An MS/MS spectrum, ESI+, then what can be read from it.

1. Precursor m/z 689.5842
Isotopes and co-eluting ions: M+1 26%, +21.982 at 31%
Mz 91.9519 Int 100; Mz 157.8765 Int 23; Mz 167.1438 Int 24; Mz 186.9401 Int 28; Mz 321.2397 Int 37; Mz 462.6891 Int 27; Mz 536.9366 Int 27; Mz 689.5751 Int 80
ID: Reads as inorganic or metal-containing ion. Eluted at 19.3 min. Collision energy 27.5.

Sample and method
Mass spectrometer: Thermo Q Exactive Orbitrap
Run type: pooled QC
Sample: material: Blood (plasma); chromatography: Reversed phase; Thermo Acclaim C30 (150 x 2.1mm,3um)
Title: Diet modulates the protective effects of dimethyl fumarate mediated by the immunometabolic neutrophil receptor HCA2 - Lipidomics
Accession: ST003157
